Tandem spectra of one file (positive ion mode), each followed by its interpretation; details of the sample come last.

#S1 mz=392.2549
86.0965=19% <C5H12N+>
110.0719=9% <C5H8N3+>
120.0804=100% <C8H10N+>
176.1081=8%
195.1302=6%
211.1501=6%
233.1677=12%
234.1728=6%
315.0252=34%
351.0431=5%
Result: Tentatively Leu-Phe-Ile, CCC(C)C(NC(=O)C(Cc1ccccc1)NC(=O)C(N)CC(C)C)C(=O)O or a related isomer (C21H33N3O4, [M+H]+). Observed at 3.9 min.

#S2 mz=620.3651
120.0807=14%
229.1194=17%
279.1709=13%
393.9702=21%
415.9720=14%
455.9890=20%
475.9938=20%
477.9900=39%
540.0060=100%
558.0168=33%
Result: Composition C31H50N5O8+; not identified further. This scan alone may not settle the call. Some main peaks are unassigned, so the spectrum may be mixed. Observed at 4.3 min.

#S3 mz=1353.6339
127.0396=33% <C6H7O3+>
163.0601=27% <C6H11O5+>
169.0497=46% <C8H9O4+>
187.0601=78% <C8H11O5+>
247.0816=100% <C10H15O7+>
379.1240=29% <C15H23O11+>
421.3472=28% <C30H45O+>
439.3572=62% <C30H47O2+>
440.3606=18%
457.3681=51% <C30H49O3+>
Result: Ion C63H101O31+, likely [M+H]+ of C63H100O31; structure open. Class: Organooxygen compounds. Observed at 4.4 min.
Possible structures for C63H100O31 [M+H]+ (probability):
  0.07 CC(=O)OCC1OC(OC2C(O)COC(OC3C(O)C(C)(C)CC4C5=CCC6C7(C)CCC(OC8OC(C(=O)O)C(O)C(O)C8OC8OC(CO)C(O)C(O)C8OC8OC(CO)C(O)C(O)C8O)C(C)(CO)C7CCC6(C)C5(C)CCC43C)C2O)C(O)C(O)C1OC(C)=O (in silico)
  0.05 CC(=O)OCC1OC(OC2C(O)COC(OC3C(O)C(C)(C)CC4C5=CCC6C7(C)CCC(OC8OC(C(=O)O)C(O)C(O)C8OC8OC(CO)C(O)C(O)C8OC8OC(CO)C(O)C(O)C8O)C(C)(CO)C7CCC6(C)C5(C)CCC43C)C2O)C(O)C(OC(C)=O)C1O (in silico)
  0.88 not listed

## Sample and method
Sample origin: Acinonyx jubatus
Acquired on: maXis
Health: healthy
Material: feces
Dataset: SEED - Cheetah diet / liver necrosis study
